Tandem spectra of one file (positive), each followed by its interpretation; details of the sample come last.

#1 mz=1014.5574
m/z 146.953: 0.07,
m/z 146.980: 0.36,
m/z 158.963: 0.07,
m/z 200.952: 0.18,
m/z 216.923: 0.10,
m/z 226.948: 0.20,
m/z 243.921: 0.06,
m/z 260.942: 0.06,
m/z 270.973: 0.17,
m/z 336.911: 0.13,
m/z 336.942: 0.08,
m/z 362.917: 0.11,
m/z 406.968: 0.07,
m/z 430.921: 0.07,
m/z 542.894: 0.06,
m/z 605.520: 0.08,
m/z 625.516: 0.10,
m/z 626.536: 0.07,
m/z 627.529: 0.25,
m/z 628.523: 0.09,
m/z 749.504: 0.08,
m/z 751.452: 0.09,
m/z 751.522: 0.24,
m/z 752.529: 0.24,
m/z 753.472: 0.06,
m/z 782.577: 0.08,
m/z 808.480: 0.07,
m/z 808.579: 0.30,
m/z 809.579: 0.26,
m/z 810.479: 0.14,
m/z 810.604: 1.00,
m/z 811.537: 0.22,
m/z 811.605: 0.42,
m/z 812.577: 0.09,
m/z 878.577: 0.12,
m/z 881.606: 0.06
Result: Ion formula probably C53H84NNaO14P+. The selected precursor is its M+2 isotope peak. Eluted at 625 s.

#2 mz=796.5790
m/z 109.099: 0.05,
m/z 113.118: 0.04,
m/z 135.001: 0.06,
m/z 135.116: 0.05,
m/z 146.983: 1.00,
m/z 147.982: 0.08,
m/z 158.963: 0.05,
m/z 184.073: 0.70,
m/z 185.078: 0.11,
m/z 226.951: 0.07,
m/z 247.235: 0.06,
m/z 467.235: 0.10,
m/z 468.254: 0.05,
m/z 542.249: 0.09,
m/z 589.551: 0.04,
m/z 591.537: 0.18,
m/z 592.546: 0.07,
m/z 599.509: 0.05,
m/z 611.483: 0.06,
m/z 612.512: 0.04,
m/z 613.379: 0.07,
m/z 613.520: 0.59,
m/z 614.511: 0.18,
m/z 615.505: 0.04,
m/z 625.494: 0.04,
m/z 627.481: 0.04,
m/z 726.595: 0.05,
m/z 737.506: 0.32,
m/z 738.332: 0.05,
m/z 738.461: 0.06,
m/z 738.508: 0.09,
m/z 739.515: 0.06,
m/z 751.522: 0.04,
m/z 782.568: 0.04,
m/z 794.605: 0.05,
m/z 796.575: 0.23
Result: Ion formula probably C45H83NO8P+. Eluted at 638 s.
Peak formulas, by exact mass: 796.575 = C45H83NO8P+ precursor | 782.568 = C44H81NO8P+ | 751.522 = C43H76O8P+ | 737.506 = C42H74O8P+ | 613.520 = C40H69O4+ | 589.551 = C39H73O3+ | 468.254 = C24H39NO6P+ | 184.073 = C5H15NO4P+ | 146.983 = C4H4O4P+ | 135.116 = C10H15+

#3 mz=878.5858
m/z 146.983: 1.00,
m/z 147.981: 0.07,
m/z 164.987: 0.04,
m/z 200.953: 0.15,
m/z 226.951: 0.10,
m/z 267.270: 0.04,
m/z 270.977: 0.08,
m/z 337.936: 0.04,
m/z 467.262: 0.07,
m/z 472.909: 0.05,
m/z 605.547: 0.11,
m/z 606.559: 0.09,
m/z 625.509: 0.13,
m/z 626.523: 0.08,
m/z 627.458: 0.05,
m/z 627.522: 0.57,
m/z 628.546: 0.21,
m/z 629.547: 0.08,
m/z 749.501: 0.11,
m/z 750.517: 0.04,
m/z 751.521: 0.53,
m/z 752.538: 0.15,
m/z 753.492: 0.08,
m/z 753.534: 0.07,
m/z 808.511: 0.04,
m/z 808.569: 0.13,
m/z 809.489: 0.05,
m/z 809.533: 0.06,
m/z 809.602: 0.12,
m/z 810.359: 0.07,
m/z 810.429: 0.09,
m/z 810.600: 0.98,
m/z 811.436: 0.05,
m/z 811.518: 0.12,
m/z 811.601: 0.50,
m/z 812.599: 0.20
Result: Ion formula probably C47H86NNaO10P+. This ion alone may not settle the call. Eluted at 652 s.
Peak formulas, by exact mass: 809.602 = C47H86O8P+ | 808.511 = C42H76NNaO10P+ | 146.983 = C4H4O4P+

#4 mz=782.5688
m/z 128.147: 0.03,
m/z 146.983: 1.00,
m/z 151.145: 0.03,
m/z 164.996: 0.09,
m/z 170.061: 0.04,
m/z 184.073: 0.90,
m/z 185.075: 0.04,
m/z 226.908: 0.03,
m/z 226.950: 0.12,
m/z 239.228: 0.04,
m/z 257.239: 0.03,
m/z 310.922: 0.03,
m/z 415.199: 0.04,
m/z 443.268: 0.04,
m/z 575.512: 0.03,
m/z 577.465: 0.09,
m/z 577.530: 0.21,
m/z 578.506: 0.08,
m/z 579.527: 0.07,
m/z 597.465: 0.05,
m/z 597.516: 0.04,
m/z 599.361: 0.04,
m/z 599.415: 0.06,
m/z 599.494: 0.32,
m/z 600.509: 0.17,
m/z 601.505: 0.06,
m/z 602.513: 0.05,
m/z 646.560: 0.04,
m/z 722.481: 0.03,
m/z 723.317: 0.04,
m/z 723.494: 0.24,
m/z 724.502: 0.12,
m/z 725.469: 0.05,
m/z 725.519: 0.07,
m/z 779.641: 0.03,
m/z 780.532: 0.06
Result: Likely formula C42H82NO8P ([M+Na]+, ion C42H82NNaO8P+). Class: Glycerophospholipids. Eluted at 656 s.
Peak formulas, by exact mass: 723.494 = C39H73NaO8P+ | 170.061 = C11H8NO+ | 146.983 = C4H4O4P+

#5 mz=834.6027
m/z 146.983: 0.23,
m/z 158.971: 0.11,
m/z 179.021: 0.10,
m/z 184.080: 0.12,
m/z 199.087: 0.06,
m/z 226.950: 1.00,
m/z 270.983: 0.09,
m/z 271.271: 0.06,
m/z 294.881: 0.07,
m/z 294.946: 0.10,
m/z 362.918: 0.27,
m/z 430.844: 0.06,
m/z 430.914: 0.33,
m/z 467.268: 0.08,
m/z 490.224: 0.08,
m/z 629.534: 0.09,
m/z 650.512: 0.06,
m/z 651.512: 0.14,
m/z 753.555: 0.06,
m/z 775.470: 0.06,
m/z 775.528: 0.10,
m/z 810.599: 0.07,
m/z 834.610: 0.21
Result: Ion formula probably C48H85NO8P+. A better scan would help confirm this. Some main peaks are unassigned, so the spectrum may be mixed. Eluted at 670 s.

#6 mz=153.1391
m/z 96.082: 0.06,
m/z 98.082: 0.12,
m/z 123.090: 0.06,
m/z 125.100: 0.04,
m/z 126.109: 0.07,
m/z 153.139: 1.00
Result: Ion formula probably C9H17N2+. Eluted at 683 s.

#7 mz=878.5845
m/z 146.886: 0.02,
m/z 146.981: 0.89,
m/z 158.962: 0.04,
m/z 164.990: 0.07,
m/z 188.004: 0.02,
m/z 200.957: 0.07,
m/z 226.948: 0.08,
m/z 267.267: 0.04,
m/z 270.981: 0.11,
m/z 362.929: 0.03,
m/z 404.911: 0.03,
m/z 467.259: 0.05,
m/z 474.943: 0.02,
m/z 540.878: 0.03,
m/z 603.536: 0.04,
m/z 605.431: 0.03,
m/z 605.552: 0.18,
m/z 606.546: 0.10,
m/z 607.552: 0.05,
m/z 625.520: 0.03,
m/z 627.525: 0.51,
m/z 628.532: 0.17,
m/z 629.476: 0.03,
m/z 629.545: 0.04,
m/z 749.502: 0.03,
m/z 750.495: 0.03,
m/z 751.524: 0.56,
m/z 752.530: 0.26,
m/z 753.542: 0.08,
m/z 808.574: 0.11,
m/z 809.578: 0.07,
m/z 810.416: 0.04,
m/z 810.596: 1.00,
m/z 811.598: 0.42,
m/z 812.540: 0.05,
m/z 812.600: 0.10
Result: Ion formula probably C47H86NNaO10P+. This ion alone may not settle the call. Eluted at 683 s.
Peak formulas, by exact mass: 628.532 = C40H70NO4+ | 270.981 = C4H9NaO10P+ | 146.981 = C2H5NaO4P+

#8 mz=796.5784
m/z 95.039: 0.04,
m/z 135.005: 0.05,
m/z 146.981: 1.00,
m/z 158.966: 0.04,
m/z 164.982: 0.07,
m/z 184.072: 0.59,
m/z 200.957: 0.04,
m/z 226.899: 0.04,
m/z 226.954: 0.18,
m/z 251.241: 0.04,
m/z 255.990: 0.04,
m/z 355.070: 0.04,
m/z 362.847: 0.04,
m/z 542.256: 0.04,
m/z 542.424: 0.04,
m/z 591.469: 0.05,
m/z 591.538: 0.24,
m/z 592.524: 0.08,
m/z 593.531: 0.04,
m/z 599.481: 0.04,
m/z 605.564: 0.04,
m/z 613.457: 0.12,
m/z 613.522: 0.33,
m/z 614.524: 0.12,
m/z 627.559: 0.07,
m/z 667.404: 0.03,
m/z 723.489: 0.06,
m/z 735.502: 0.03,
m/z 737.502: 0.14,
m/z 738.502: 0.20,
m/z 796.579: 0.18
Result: Ion formula probably C45H83NO8P+. Class: Glycerophospholipids. Eluted at 700 s.
Peak formulas, by exact mass: 796.579 = C45H83NO8P+ precursor | 738.502 = C41H73NO8P+ | 613.457 = C35H66O6P+ | 184.072 = C5H15NO4P+

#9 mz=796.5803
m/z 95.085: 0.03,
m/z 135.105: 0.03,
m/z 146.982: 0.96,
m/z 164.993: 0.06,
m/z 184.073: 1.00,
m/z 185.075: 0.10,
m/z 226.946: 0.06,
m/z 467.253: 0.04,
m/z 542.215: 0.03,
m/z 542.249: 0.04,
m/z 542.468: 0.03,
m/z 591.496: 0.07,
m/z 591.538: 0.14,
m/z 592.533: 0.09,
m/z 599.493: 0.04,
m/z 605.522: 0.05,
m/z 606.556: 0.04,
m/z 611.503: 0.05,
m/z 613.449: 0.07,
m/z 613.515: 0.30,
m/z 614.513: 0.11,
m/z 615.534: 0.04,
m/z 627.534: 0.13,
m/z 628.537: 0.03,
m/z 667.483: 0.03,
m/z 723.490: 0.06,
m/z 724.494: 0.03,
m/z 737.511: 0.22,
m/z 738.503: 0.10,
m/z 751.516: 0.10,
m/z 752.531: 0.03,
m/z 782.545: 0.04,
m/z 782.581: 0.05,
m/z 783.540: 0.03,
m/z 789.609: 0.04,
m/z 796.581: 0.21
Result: Likely formula C45H82NO8P ([M+H]+, ion C45H83NO8P+). Class: Glycerophospholipids. A better scan would help confirm this. Eluted at 728 s.
Peak formulas, by exact mass: 796.581 = C45H83NO8P+ precursor | 738.503 = C41H73NO8P+ | 737.511 = C42H74O8P+ | 723.490 = C41H72O8P+ | 627.534 = C41H71O4+ | 614.513 = C39H68NO4+ | 613.515 = C40H69O4+ | 591.496 = C37H67O5+ | 184.073 = C5H15NO4P+

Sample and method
Source given for the study: animalia
Mass spectrometer: maXis
Preparation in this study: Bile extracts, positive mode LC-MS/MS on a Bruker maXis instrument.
This injection: method: positive mode LC-MS/MS, maXis; material: gallbladder
Data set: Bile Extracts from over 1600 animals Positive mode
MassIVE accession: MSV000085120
